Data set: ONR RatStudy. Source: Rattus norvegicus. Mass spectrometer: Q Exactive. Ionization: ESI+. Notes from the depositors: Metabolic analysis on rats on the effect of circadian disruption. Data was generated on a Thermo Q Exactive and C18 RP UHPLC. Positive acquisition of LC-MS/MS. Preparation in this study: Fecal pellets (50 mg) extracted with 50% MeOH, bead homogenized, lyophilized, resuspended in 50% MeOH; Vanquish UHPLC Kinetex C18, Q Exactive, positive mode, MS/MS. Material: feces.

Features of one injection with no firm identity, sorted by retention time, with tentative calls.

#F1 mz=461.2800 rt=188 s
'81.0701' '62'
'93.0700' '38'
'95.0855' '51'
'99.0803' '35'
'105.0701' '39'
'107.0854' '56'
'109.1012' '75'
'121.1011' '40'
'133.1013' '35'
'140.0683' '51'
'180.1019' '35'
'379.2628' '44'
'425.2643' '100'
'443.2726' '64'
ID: Fragments with one fitting formula: 133.1013 C10H13+, 109.1012 C8H13+, 107.0854 C8H11+, 105.0701 C8H9+, 95.0855 C7H11+, 93.0700 C7H9+, 81.0701 C6H9+. Candidate ion formulas, none certain: C26H41N2O3S+, score 0.16. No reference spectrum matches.

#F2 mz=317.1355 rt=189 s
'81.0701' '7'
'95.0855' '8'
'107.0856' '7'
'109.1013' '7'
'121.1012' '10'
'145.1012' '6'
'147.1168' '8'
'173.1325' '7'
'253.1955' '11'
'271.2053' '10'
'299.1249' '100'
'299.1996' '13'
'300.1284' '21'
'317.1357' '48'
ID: Likely formula C16H22O5 ([M+Na]+, ion C16H22NaO5+). Confidence 0.75.
Peak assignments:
- 317.1357 C16H22NaO5+ (precursor)
- 299.1249 C16H20NaO4+ (H2O lost)
- 173.1325 C13H17+
- 147.1168 C11H15+
- 145.1012 C11H13+
- 109.1013 C8H13+
- 107.0856 C8H11+
- 95.0855 C7H11+
- 81.0701 C6H9+

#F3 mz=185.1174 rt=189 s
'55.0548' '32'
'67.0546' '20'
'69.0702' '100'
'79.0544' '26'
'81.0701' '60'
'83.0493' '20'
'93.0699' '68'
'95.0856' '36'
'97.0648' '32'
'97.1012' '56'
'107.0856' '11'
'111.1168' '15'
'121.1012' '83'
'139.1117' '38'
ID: Likely formula C10H16O3 ([M+H]+, ion C10H17O3+). Confidence 0.80.
Peak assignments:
- 139.1117 C9H15O+ (CH2O2 lost)
- 111.1168 C8H15+ (C2H2O3 lost)
- 107.0856 C8H11+ (C2H6O3 lost)
- 97.1012 C7H13+ (C3H4O3 lost)
- 97.0648 C6H9O+ (C4H8O2 lost)
- 95.0856 C7H11+ (C3H6O3 lost)
- 93.0699 C7H9+ (C3H8O3 lost)
- 83.0493 C5H7O+
- 81.0701 C6H9+
- 79.0544 C6H7+
- 69.0702 C5H9+
- 67.0546 C5H7+
- 55.0548 C4H7+
Structure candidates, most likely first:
- Sebacic acid, O=C(O)CCCCCCCCC(=O)O as [M+H-H2O]+: 0.18
- oxacycloundecane-2,11-dione, O=C1CCCCCCCCC(=O)O1 as [M+H]+: 0.03
- something else: 0.79

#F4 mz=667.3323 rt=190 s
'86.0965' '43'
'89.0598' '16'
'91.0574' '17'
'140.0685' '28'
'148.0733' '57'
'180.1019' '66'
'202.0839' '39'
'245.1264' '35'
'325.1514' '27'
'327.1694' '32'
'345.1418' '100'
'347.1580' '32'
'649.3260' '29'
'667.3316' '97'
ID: Likely formula C33H48N4O9 ([M+Na]+, ion C33H48N4NaO9+). Confidence 0.75.
Peak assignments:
- 667.3316 C33H48N4NaO9+ (precursor)
- 245.1264 C12H18N2NaO2+
- 202.0839 C10H13NNaO2+
- 180.1019 C10H14NO2+
- 148.0733 C7H11NNaO+
- 140.0685 C5H11NNaO2+
- 86.0965 C5H12N+

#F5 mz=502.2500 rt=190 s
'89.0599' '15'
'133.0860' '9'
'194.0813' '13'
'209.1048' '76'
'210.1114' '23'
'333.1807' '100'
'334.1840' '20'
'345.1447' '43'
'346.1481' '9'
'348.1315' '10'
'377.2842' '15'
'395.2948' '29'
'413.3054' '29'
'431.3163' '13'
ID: Ion formula probably C21H36N5O9+. This spectrum alone may not be enough to confirm it. Confidence 0.64.
Peak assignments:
- 348.1315 C14H22NO9+
- 345.1447 C18H21N2O5+
- 333.1807 C18H25N2O4+
- 194.0813 C10H12NO3+
- 133.0860 C6H13O3+
- 89.0599 C4H9O2+
Structure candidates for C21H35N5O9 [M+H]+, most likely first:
- CC(N)C(=O)NC(CO)C(=O)N1CCCC1C(=O)NC(CCC(=O)O)C(=O)NC(C(=O)O)C(C)C (in silico): 0.10
- something else: 0.90

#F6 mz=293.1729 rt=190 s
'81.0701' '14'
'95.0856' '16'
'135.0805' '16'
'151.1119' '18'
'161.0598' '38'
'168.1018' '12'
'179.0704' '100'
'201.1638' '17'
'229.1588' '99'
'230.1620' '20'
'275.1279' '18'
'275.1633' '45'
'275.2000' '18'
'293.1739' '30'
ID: Ion formula probably C17H25O4+. Confidence 0.69.
Peak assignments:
- 293.1739 C17H25O4+ (precursor)
- 275.1633 C17H23O3+ (H2O lost)
- 229.1588 C16H21O+ (CH2O2 + H2O lost)
- 201.1638 C15H21+ (C2H4O4 lost)
- 179.0704 C10H11O3+
- 161.0598 C10H9O2+
- 151.1119 C10H15O+
- 135.0805 C9H11O+
- 95.0856 C7H11+
- 81.0701 C6H9+

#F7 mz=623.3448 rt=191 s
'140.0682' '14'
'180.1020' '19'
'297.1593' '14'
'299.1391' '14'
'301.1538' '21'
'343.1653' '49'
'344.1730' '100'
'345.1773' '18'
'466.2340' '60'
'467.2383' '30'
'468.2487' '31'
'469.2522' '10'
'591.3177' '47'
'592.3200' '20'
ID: Mass differences fit CH4O to 591.3177. No confident formula. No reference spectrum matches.

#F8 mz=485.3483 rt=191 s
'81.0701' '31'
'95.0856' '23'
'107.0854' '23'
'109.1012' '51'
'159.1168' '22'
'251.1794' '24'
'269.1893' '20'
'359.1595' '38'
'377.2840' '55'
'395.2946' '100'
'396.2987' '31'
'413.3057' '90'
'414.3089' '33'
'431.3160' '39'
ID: Ion formula probably C27H49O7+. Confidence 0.59.
Peak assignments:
- 431.3160 C27H43O4+ (3 H2O lost)
- 413.3057 C27H41O3+ (H8O4 lost)
- 395.2946 C27H39O2+ (H10O5 lost)
- 251.1794 C19H23+
- 159.1168 C12H15+
- 109.1012 C8H13+
- 107.0854 C8H11+
- 95.0856 C7H11+
- 81.0701 C6H9+
